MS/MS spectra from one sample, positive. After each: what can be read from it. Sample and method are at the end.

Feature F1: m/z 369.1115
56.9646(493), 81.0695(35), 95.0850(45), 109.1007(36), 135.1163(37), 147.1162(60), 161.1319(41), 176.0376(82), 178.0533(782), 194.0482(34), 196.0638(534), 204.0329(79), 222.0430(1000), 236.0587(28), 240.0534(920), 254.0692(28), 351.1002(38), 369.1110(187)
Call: Tentative formulas, best first: C18H23Cl2N2O2+ (90% of fragment height). The first would be C18H22Cl2N2O2 as [M+H]+. Assuming C18H23Cl2N2O2+: peaks explained: 240.0534 C9H16Cl2NO2+, 222.0430 C9H14Cl2NO+, 196.0638 C8H16Cl2N+. Retention time: 302 s.

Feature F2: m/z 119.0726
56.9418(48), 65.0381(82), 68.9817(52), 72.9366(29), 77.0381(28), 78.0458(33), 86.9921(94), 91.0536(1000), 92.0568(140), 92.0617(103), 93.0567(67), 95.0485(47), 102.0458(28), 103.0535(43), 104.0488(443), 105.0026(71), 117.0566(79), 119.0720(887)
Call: Losses from the precursor: HCN to 92.0617. By mass alone: 104.0488 C7H6N+, 91.0536 C7H7+, 65.0381 C5H5+. Retention time: 302 s.

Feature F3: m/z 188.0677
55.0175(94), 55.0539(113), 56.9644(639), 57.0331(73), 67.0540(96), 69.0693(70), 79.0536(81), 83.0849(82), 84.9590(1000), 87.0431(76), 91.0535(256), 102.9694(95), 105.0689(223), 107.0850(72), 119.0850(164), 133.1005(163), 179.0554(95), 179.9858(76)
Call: The ion is C9H11NNaO2+. Another ion of the same compound would help confirm this. Some main peaks are unassigned, so the spectrum may be mixed. Retention time: 302 s.

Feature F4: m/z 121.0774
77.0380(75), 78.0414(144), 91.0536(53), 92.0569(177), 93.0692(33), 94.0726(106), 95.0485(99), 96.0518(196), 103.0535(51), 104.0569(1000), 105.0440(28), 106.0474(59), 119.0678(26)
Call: By mass alone: 77.0380 C6H5+. Retention time: 302 s.

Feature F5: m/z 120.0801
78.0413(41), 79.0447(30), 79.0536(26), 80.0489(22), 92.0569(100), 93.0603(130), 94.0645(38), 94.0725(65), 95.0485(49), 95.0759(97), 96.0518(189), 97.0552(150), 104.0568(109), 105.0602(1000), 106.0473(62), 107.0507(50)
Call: The ion is C8H10N+. May be an in-source fragment. Some main peaks are unassigned, so the spectrum may be mixed. Retention time: 303 s.

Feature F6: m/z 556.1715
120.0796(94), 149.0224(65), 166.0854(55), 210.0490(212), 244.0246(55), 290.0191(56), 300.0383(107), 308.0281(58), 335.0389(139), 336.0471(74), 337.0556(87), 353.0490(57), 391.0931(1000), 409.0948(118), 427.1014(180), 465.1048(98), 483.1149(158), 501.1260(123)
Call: By mass alone: 166.0854 C9H12NO2+, 120.0796 C8H10N+. Retention time: 303 s.

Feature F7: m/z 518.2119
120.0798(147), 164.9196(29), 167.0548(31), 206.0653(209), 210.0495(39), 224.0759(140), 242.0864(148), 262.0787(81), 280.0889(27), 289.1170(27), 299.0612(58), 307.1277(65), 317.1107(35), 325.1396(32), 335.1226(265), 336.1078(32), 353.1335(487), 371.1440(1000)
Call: Likely siloxane background ion. A better scan would help confirm this. Confidence 0.93. Retention time: 303 s.

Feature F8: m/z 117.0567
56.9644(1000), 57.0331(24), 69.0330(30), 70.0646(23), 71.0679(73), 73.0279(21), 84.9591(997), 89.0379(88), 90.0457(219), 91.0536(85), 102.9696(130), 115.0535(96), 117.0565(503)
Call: Losses from the precursor: HCN to 90.0457. By mass alone: 89.0379 C7H5+. Retention time: 303 s.

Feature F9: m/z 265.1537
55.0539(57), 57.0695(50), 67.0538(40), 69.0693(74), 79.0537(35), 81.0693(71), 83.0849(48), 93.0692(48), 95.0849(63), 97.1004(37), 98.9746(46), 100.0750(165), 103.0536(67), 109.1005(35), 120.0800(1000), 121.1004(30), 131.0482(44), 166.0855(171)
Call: [M+H]+ of C14H20N2O3; a weak lead is 2-(5-aminopentanoylamino)-3-phenylpropanoic acid, NCCCCC(=O)NC(Cc1ccccc1)C(=O)O or something close to it. Confidence 0.51. Retention time: 303 s.
Ranked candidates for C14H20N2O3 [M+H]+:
- 2-(4-aminopentanoylamino)-3-phenylpropanoic acid, CC(N)CCC(=O)NC(Cc1ccccc1)C(=O)O 0.30
- 2-(5-aminopentanoylamino)-3-phenylpropanoic acid, NCCCCC(=O)NC(Cc1ccccc1)C(=O)O 0.28
- 2-[4-(methylamino)butanoylamino]-3-phenylpropanoic acid, CNCCCC(=O)NC(Cc1ccccc1)C(=O)O 0.04
- 2-[(4-amino-2-methylbutanoyl)amino]-3-phenylpropanoic acid, CC(CCN)C(=O)NC(Cc1ccccc1)C(=O)O 0.03
- something else 0.35

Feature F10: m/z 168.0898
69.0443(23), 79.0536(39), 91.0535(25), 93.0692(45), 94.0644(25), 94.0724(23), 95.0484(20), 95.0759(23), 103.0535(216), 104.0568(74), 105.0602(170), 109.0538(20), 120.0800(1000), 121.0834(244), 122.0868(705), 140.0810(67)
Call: By mass alone: 120.0800 C8H10N+, 103.0535 C8H7+. Retention time: 304 s.

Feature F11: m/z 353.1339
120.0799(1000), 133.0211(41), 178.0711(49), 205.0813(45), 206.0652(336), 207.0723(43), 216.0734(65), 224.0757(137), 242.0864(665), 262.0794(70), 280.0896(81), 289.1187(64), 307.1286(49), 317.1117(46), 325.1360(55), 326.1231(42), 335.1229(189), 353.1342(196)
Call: Losses from the precursor: H2O to 335.1229. By mass alone: 120.0799 C8H10N+. Retention time: 304 s.

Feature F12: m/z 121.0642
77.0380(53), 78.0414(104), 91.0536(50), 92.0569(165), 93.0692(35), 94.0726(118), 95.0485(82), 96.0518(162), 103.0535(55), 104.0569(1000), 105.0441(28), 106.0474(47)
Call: Fragments: 103.0535 C8H7+, 95.0485 C6H7O+, 91.0536 C7H7+, 77.0380 C6H5+. The ion is C8H9O+. Some main peaks are unassigned, so the spectrum may be mixed. Retention time: 304 s.

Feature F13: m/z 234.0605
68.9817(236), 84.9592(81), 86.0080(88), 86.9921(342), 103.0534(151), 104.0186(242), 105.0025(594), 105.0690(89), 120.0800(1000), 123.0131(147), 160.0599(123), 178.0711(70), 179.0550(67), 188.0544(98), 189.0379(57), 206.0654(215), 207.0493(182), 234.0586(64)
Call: Losses from the precursor: HCN to 207.0493, CO to 206.0654, C2H2O3 to 160.0599. Retention time: 304 s.

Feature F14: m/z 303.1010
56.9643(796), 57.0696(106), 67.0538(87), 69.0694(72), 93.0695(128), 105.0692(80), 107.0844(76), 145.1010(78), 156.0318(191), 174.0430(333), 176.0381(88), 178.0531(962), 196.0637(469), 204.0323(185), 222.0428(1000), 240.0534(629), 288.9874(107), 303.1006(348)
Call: Probably not a sample metabolite as such: calcium adduct ion, CaC14H19N2O3+. Confidence 0.52. Retention time: 304 s.

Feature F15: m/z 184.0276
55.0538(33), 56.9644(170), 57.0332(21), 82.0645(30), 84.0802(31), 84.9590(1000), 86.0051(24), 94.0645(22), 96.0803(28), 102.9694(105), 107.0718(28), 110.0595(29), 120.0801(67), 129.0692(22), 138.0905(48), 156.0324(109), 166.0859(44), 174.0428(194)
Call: Likely inorganic or metal-containing ion. Confidence 0.80. Retention time: 304 s.

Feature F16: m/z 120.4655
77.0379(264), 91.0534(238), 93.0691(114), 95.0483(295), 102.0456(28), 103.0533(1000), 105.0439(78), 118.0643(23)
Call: No annotation. Retention time: 305 s.

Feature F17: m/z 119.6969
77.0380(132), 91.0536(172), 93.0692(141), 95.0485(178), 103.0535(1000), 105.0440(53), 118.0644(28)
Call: Unassigned. Retention time: 305 s.

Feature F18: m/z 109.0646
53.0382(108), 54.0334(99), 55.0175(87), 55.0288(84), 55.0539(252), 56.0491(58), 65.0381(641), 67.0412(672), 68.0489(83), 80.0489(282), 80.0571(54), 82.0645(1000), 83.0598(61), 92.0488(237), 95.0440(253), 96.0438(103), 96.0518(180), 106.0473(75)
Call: Fragment formulas: 65.0381 C5H5+, 55.0539 C4H7+, 55.0175 C3H3O+, 53.0382 C4H5+. C7H9O+; most likely C7H8O as [M+H]+. No structure assigned. Some main peaks are unassigned, so the spectrum may be mixed. Retention time: 305 s.

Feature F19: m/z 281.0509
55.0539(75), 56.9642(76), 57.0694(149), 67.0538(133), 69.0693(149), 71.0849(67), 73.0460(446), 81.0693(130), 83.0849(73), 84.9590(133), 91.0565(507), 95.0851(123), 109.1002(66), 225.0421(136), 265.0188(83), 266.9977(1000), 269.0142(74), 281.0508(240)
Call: Likely siloxane background ion. Confidence 0.95. Retention time: 305 s.

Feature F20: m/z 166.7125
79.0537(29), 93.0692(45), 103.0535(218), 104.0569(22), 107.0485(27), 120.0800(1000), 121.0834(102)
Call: Not annotated. Retention time: 305 s.

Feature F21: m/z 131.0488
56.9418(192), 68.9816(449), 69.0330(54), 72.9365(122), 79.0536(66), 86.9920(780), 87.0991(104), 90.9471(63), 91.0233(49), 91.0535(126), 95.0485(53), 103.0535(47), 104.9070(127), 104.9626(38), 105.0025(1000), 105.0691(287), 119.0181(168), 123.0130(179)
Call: The ion is C9H7O+. A better scan would help confirm this. Some main peaks are unassigned, so the spectrum may be mixed. Retention time: 306 s.

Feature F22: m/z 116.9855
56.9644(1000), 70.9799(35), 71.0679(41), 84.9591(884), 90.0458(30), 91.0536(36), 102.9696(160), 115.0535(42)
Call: Likely inorganic or metal-containing ion. Confidence 0.80. Retention time: 307 s.

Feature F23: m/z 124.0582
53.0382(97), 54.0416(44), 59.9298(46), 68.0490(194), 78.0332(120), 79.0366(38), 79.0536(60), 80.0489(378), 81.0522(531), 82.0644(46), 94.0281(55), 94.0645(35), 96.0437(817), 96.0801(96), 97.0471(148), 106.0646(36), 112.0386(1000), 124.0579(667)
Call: Losses from the precursor: HNCO to 81.0522. The ion is C6H7N2O+. What was isolated is the M+1 isotope of that ion. Retention time: 307 s.

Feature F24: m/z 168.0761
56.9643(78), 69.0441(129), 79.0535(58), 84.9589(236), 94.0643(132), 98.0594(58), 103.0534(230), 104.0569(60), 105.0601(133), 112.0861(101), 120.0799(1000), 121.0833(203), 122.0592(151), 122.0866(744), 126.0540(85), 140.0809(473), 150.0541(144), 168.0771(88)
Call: Losses from the precursor: CO to 140.0809. Peaks explained: 140.0809 C6H10N3O+, 112.0861 C5H10N3+, 94.0643 C6H8N+, 69.0441 C3H5N2+. Tentative composition C7H10N3O2+. Some main peaks are unassigned, so the spectrum may be mixed. Retention time: 307 s.

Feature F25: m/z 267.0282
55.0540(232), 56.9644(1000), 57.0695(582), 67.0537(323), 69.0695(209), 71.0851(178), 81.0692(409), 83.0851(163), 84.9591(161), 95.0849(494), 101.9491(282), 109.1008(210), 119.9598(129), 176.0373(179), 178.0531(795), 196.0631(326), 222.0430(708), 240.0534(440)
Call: Probably not a sample metabolite as such: calcium adduct ion, CaC9H11N2O5+. Confidence 0.52. Retention time: 307 s.

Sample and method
Organism: Homo sapiens
MS platform: Orbitrap Fusion Lumos
Preparation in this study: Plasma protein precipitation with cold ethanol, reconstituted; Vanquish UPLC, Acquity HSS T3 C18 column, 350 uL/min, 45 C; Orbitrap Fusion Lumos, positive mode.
This injection: method: C18 HSS T3, positive mode; group: suite 1 material C; material: plasma (NIST RM 8231 suite); extract: cold ethanol protein precipitation
Study: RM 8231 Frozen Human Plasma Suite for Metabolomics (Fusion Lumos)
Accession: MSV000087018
